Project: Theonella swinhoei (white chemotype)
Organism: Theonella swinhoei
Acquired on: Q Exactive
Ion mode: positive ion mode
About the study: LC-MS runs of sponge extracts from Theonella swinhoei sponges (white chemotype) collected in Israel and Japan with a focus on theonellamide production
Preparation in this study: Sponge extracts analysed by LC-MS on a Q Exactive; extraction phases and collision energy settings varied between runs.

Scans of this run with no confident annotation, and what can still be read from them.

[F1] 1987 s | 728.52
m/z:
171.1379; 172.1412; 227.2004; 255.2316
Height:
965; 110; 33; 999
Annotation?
No formula scored well. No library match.

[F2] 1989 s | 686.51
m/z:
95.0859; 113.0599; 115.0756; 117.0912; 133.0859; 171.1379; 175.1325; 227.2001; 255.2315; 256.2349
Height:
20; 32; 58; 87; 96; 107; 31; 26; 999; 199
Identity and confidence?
Low-mass fragments fit 115.0756 C6H11O2+. No formula scored well. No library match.

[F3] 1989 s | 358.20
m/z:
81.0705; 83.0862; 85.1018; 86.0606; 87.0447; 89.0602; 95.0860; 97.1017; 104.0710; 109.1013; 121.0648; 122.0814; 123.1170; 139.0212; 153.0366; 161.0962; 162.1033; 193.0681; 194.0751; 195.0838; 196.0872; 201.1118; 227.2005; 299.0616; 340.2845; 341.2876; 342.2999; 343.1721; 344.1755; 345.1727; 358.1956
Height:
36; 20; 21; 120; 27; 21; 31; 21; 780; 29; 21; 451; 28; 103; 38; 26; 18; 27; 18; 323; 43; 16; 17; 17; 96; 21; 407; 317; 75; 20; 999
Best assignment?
Low-mass fragments fit 122.0814 C4H12NO3+, 104.0710 C4H10NO2+, 86.0606 C4H8NO+. No formula scored well. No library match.

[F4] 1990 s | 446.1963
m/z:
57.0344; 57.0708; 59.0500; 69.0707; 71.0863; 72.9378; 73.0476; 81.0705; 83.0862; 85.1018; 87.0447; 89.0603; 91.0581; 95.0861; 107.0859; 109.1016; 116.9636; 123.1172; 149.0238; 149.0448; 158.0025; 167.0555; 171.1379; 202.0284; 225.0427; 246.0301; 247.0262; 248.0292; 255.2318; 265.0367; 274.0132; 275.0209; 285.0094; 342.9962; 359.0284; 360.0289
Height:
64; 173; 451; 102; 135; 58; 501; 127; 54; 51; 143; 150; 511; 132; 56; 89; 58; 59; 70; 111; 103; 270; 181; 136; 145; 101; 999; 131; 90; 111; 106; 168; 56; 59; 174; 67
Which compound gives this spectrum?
Low-mass fragments fit 123.1172 C9H15+, 109.1016 C8H13+, 107.0859 C8H11+, 95.0861 C7H11+, 89.0603 C4H9O2+, 87.0447 C4H7O2+, 85.1018 C6H13+, 83.0862 C6H11+, 81.0705 C6H9+, 71.0863 C5H11+, 69.0707 C5H9+, 59.0500 C3H7O+, 57.0708 C4H9+, 57.0344 C3H5O+. No formula scored well. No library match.

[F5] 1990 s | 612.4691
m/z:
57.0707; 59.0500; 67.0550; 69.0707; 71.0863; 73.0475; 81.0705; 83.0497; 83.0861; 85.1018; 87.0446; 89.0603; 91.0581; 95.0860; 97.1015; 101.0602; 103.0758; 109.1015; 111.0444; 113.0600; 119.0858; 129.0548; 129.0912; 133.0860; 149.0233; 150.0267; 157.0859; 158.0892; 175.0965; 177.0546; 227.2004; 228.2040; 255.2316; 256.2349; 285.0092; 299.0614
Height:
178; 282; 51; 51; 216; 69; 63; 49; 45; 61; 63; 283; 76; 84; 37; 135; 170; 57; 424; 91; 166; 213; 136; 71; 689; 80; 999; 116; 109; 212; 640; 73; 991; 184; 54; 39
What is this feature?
Low-mass fragments fit 119.0858 C9H11+, 113.0600 C6H9O2+, 111.0444 C6H7O2+, 109.1015 C8H13+, 103.0758 C5H11O2+, 101.0602 C5H9O2+, 95.0860 C7H11+, 89.0603 C4H9O2+, 87.0446 C4H7O2+, 85.1018 C6H13+, 81.0705 C6H9+, 71.0863 C5H11+, 69.0707 C5H9+, 67.0550 C5H7+, 59.0500 C3H7O+, 57.0707 C4H9+. No formula scored well. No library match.

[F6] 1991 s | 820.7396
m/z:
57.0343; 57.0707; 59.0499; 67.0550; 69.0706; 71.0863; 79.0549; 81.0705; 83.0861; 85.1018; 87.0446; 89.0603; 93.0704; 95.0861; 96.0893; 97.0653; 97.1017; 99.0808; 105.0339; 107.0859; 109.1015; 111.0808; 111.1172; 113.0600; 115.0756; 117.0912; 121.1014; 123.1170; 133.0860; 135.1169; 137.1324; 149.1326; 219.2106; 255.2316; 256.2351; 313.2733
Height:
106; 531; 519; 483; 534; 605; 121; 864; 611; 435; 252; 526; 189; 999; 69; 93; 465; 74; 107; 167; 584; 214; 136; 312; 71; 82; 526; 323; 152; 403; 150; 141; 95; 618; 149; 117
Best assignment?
Low-mass fragments fit 149.1326 C11H17+, 137.1324 C10H17+, 135.1169 C10H15+, 123.1170 C9H15+, 121.1014 C9H13+, 115.0756 C6H11O2+, 113.0600 C6H9O2+, 111.1172 C8H15+, 111.0808 C7H11O+, 109.1015 C8H13+, 107.0859 C8H11+, 99.0808 C6H11O+, 97.1017 C7H13+, 97.0653 C6H9O+, 95.0861 C7H11+, 93.0704 C7H9+, 89.0603 C4H9O2+, 87.0446 C4H7O2+, 85.1018 C6H13+, 83.0861 C6H11+, 81.0705 C6H9+, 79.0549 C6H7+, 71.0863 C5H11+, 69.0706 C5H9+, 67.0550 C5H7+, 59.0499 C3H7O+, 57.0707 C4H9+, 57.0343 C3H5O+. No formula scored well. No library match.

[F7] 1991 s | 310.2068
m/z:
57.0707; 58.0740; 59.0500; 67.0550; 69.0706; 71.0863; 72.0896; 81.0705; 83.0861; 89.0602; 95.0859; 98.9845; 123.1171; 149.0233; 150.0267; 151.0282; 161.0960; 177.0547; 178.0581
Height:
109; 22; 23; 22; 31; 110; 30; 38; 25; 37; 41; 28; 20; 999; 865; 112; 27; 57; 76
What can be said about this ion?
Ion formula probably C16H30NaO4+. The selected precursor is its M+1 isotope peak.

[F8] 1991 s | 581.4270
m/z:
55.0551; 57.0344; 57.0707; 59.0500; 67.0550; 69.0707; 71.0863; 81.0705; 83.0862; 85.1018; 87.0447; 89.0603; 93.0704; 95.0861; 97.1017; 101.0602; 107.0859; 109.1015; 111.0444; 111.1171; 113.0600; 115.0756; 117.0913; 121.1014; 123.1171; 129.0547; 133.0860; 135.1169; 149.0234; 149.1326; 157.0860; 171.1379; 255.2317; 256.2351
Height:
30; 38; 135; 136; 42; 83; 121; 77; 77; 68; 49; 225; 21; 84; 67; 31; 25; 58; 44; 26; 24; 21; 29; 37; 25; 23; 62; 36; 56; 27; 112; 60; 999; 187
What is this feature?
Low-mass fragments fit 109.1015 C8H13+, 97.1017 C7H13+, 95.0861 C7H11+, 89.0603 C4H9O2+, 85.1018 C6H13+, 83.0862 C6H11+, 81.0705 C6H9+, 71.0863 C5H11+, 69.0707 C5H9+, 59.0500 C3H7O+, 57.0707 C4H9+. No formula scored well. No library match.
